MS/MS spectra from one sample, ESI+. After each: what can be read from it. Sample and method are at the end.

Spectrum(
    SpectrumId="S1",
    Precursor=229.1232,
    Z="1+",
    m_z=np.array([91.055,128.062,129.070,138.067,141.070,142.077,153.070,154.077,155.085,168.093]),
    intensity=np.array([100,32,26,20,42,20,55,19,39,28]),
    ion=["C7H7+ loss of C8H10O2","C10H8+•","C10H9+ loss of C5H8O2","C8H10O2+•","C11H9+ loss of C4H8O2","C11H10+•","C12H9+ loss of C3H8O2","C12H10+•","C12H11+ loss of C3H6O2","C13H12+•"]
)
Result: Composition C15H17O2+; not identified further. A better scan would help confirm this. Estimated probability 0.96. RT 3.9 min.

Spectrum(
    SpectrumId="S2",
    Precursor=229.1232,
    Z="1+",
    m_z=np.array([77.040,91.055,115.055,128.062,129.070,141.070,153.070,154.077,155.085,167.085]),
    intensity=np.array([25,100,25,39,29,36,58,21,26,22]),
    ion=["C6H5+ loss of C9H12O2","C7H7+ loss of C8H10O2","C9H7+ loss of C6H10O2","C10H8+•","C10H9+ loss of C5H8O2","C11H9+ loss of C4H8O2","C12H9+ loss of C3H8O2","C12H10+•","C12H11+ loss of C3H6O2","C13H11+ loss of C2H6O2"]
)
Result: Composition C15H17O2+; not identified further. A better scan would help confirm this. Estimated probability 0.95. RT 3.9 min.

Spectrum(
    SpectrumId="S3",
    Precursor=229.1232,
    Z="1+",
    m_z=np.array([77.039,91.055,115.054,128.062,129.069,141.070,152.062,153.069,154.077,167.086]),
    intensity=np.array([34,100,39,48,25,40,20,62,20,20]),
    ion=["C6H5+ loss of C9H12O2","C7H7+ loss of C8H10O2","C9H7+ loss of C6H10O2","C10H8+•","C10H9+ loss of C5H8O2","C11H9+ loss of C4H8O2","C12H8+•","C12H9+ loss of C3H8O2","C12H10+•","C13H11+ loss of C2H6O2"]
)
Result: Composition C15H17O2+; not identified further. A better scan would help confirm this. Estimated probability 0.94. RT 3.9 min.

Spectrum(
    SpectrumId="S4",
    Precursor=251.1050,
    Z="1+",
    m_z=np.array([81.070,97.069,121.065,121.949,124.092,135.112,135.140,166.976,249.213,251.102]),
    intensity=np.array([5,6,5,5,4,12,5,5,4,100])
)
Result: Composition C15H16NaO2+; not identified further. This ion alone may not settle the call. RT 4.0 min.

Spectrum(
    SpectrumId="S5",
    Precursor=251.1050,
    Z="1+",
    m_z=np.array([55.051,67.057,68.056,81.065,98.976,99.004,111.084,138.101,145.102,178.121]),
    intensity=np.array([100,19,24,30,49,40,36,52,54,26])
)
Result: Ion formula probably C15H16NaO2+. This ion alone may not settle the call. Some main peaks are unassigned, so the spectrum may be mixed. RT 4.0 min.

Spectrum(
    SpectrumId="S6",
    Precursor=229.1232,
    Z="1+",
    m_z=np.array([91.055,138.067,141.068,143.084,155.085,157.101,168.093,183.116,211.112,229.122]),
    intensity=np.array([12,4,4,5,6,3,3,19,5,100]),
    ion=["C7H7+ loss of C8H10O2","C8H10O2+•","","C11H11+ loss of C4H6O2","C12H11+ loss of C3H6O2","C12H13+ loss of C3H4O2","C13H12+•","C14H15+ loss of CH2O2","C15H15O+ loss of H2O","C15H17O2+ (precursor)"]
)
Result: Composition C15H17O2+; not identified further. A better scan would help confirm this. Estimated probability 0.94. RT 4.0 min.

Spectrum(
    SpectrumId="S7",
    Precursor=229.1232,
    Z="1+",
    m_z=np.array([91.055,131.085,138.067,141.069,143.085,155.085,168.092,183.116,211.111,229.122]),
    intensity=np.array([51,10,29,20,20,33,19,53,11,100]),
    ion=["C7H7+ loss of C8H10O2","C10H11+ loss of C5H6O2","C8H10O2+•","C11H9+ loss of C4H8O2","C11H11+ loss of C4H6O2","C12H11+ loss of C3H6O2","C13H12+•","C14H15+ loss of CH2O2","C15H15O+ loss of H2O","C15H17O2+ (precursor)"]
)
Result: Composition C15H17O2+; not identified further. A better scan would help confirm this. Estimated probability 0.94. RT 4.0 min.

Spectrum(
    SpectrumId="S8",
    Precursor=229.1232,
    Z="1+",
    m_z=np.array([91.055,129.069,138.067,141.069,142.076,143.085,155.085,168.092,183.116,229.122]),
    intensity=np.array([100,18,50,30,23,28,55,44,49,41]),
    ion=["C7H7+ loss of C8H10O2","C10H9+ loss of C5H8O2","C8H10O2+•","C11H9+ loss of C4H8O2","","C11H11+ loss of C4H6O2","C12H11+ loss of C3H6O2","C13H12+•","C14H15+ loss of CH2O2","C15H17O2+ (precursor)"]
)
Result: Composition C15H17O2+; not identified further. A better scan would help confirm this. Estimated probability 0.91. RT 4.0 min.

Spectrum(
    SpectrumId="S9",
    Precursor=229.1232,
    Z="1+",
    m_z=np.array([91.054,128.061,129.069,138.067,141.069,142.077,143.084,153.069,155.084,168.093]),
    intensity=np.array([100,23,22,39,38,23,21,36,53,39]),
    ion=["C7H7+ loss of C8H10O2","C10H8+•","C10H9+ loss of C5H8O2","C8H10O2+•","C11H9+ loss of C4H8O2","C11H10+•","","C12H9+ loss of C3H8O2","C12H11+ loss of C3H6O2","C13H12+•"]
)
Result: Composition C15H17O2+; not identified further. A better scan would help confirm this. Estimated probability 0.94. RT 4.0 min.

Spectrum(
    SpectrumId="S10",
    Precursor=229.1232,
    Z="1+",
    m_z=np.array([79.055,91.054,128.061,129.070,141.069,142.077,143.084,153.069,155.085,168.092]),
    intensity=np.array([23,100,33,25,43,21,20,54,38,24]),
    ion=["C6H7+ loss of C9H10O2","C7H7+ loss of C8H10O2","C10H8+•","C10H9+ loss of C5H8O2","C11H9+ loss of C4H8O2","C11H10+•","","C12H9+ loss of C3H8O2","C12H11+ loss of C3H6O2","C13H12+•"]
)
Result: Ion formula probably C15H17O2+. A better scan would help confirm this. Estimated probability 0.85. RT 4.0 min.

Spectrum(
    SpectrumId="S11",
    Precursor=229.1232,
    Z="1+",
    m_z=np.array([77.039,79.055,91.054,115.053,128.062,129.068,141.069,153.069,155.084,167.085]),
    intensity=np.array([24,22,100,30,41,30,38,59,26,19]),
    ion=["C6H5+ loss of C9H12O2","C6H7+ loss of C9H10O2","C7H7+ loss of C8H10O2","C9H7+ loss of C6H10O2","C10H8+•","","C11H9+ loss of C4H8O2","C12H9+ loss of C3H8O2","","C13H11+ loss of C2H6O2"]
)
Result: Ion formula probably C15H17O2+. A better scan would help confirm this. Estimated probability 0.78. RT 4.0 min.

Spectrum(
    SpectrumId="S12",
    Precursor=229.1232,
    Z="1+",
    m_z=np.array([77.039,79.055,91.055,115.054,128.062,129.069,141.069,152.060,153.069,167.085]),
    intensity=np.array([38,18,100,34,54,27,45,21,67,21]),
    ion=["C6H5+ loss of C9H12O2","C6H7+ loss of C9H10O2","C7H7+ loss of C8H10O2","C9H7+ loss of C6H10O2","C10H8+•","C10H9+ loss of C5H8O2","C11H9+ loss of C4H8O2","","C12H9+ loss of C3H8O2","C13H11+ loss of C2H6O2"]
)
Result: Ion formula probably C15H17O2+. A better scan would help confirm this. Estimated probability 0.78. RT 4.0 min.

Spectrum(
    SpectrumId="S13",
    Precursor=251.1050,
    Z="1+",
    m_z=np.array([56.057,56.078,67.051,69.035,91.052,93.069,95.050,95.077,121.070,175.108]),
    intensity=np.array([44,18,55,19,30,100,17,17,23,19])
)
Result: Low-mass fragments fit 95.050 C6H7O+, 93.069 C7H9+. RT 4.1 min.

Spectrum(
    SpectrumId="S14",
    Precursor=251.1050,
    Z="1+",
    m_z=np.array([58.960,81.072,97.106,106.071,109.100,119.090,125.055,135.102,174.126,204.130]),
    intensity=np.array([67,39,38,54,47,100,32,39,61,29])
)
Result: Low-mass fragments fit 135.102 C6H15O3+. RT 4.1 min.

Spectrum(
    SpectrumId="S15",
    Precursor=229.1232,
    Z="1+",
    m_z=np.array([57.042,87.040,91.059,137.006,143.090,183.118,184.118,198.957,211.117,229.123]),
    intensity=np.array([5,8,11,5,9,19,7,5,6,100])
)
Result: Ion formula probably C15H17O2+. RT 4.4 min.

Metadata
Organism: Sarcandra glabra
MS platform: 6520B Q-TOF LC/MS
Preparation in this study: Purified compound standards analysed by LC-MS/MS on an Agilent 6520B Q-TOF in positive ion mode.
Run type: standard
Title: Lindenane sesquiterpenoids from Sarcandra glabra
